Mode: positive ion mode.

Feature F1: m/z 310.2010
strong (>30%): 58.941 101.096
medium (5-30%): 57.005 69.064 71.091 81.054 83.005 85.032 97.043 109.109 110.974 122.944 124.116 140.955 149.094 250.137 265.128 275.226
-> Ion formula probably C17H28NO4+. Observed at 2933 s.

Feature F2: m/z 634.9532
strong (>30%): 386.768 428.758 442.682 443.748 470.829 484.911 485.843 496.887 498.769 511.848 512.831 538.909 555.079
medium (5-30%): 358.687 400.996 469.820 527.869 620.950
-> Likely inorganic or metal-containing ion. Estimated probability 0.65. Observed at 2934 s.

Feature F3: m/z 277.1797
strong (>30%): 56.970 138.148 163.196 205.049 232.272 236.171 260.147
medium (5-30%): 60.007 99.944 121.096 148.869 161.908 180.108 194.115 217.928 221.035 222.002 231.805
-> No confident formula. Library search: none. Observed at 2934 s.

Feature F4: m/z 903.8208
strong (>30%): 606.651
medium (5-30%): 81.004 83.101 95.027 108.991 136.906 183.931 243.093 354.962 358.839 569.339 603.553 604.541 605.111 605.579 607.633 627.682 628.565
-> Ion formula probably C57H108NO6+. What was isolated is the M+1 isotope of that ion. Estimated probability 0.88. Observed at 2933 s.

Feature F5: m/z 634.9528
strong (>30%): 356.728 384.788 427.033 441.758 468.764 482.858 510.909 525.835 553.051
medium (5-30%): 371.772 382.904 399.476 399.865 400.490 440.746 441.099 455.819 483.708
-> Likely inorganic or metal-containing ion. Estimated probability 0.65. Observed at 2932 s.

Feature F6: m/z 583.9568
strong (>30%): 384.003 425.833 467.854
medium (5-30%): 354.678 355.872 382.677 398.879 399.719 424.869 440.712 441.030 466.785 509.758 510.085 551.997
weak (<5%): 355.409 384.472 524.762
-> Likely inorganic or metal-containing ion. Estimated probability 0.65. Observed at 2934 s.

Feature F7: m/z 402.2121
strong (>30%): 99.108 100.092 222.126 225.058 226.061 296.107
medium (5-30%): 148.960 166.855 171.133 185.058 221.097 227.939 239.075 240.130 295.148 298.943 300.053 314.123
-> Likely siloxane background ion. A better scan would help confirm this. Estimated probability 0.93. Observed at 2934 s.

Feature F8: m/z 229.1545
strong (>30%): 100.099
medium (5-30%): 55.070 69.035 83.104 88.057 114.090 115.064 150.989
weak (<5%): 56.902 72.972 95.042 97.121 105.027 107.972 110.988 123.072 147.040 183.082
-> Ion formula probably C11H21N2O3+. A better scan would help confirm this. Estimated probability 0.79. Observed at 2934 s.

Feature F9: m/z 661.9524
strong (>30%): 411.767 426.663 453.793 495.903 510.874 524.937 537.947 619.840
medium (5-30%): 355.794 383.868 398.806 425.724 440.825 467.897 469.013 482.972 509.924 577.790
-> Likely inorganic or metal-containing ion. Estimated probability 0.65. Observed at 2936 s.

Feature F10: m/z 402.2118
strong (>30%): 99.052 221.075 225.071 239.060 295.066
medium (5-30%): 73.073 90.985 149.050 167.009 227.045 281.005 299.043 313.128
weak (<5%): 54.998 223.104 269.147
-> Likely siloxane background ion. A better scan would help confirm this. Estimated probability 0.93. Observed at 2932 s.

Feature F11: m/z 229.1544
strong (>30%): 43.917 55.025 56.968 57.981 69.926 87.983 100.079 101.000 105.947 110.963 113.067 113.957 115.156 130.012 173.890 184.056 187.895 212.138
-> Ion formula probably C11H21N2O3+. A better scan would help confirm this. Some main peaks are unassigned, so the spectrum may be mixed. Observed at 2937 s.

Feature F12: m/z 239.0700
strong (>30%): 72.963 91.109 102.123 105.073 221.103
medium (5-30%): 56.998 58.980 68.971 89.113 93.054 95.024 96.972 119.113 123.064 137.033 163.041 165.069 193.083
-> No confident formula. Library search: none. Observed at 2933 s.

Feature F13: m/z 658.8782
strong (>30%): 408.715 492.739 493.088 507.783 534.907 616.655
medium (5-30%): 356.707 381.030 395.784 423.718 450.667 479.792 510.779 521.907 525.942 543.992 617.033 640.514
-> Likely inorganic or metal-containing ion. Estimated probability 0.65. Observed at 2932 s.

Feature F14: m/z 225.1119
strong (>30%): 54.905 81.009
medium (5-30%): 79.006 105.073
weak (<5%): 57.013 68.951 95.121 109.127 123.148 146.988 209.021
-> Ion formula C12H17O4+; adduct and structure open. A better scan would help confirm this. Some main peaks are unassigned, so the spectrum may be mixed. Observed at 2937 s.

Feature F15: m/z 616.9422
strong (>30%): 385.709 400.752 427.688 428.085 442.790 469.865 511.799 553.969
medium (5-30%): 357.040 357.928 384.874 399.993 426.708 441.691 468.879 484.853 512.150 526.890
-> Likely inorganic or metal-containing ion. Estimated probability 0.65. Observed at 2933 s.

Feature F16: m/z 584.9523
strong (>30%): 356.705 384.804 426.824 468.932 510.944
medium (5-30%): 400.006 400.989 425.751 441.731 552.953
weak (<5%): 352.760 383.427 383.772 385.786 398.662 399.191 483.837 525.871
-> Likely inorganic or metal-containing ion. Estimated probability 0.65. Observed at 2937 s.

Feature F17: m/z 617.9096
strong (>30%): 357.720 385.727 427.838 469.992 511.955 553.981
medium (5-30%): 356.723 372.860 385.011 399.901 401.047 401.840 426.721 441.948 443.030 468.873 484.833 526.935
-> Likely inorganic or metal-containing ion. Estimated probability 0.65. Observed at 2935 s.

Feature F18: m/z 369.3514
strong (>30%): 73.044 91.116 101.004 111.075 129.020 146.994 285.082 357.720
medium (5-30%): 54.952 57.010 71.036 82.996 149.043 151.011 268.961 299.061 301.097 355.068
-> Ion formula probably C27H45+. May be an in-source fragment. Some main peaks are unassigned, so the spectrum may be mixed. Observed at 2935 s.

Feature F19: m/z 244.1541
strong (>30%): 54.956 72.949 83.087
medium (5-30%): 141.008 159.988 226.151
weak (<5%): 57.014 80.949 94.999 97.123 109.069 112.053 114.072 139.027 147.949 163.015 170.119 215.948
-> Ion formula C12H22NO4+; adduct and structure open. A better scan would help confirm this. Some main peaks are unassigned, so the spectrum may be mixed. Observed at 2935 s.

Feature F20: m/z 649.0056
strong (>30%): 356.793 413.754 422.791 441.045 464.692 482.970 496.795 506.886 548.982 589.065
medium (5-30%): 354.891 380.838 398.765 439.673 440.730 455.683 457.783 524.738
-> Likely inorganic or metal-containing ion. Estimated probability 0.65. Observed at 2934 s.

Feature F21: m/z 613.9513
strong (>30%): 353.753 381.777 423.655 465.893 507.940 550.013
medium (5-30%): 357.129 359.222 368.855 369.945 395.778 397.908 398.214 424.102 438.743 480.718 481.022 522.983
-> Likely inorganic or metal-containing ion. Estimated probability 0.65. Observed at 2934 s.

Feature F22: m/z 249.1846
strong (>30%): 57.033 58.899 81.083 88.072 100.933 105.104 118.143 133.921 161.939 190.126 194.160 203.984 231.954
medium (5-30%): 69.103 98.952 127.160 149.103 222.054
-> Ion formula probably C16H25O2+. Some main peaks are unassigned, so the spectrum may be mixed. Observed at 2932 s.

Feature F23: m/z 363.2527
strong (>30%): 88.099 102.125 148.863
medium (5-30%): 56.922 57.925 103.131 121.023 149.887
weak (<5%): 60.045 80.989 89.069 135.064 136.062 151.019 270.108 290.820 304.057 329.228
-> Ion formula probably C22H35O4+. A better scan would help confirm this. Some main peaks are unassigned, so the spectrum may be mixed. Observed at 2935 s.

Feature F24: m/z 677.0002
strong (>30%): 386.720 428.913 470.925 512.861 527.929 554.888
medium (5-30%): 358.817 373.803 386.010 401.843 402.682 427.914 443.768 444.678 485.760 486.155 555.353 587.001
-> Likely inorganic or metal-containing ion. Estimated probability 0.65. Observed at 2934 s.

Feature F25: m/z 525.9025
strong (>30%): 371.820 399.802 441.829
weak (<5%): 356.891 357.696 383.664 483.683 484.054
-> Likely inorganic or metal-containing ion. Estimated probability 0.65. Observed at 2936 s.

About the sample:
Species: Homo sapiens
MS platform: Orbitrap Eclipse
Preparation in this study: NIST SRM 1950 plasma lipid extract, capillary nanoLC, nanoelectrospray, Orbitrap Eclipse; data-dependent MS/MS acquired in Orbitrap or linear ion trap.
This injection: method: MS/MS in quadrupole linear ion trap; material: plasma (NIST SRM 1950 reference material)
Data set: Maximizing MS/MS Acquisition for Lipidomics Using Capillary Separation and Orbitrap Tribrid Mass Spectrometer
Tags: lipidomics, nanoLC, tribrid instrument
MassIVE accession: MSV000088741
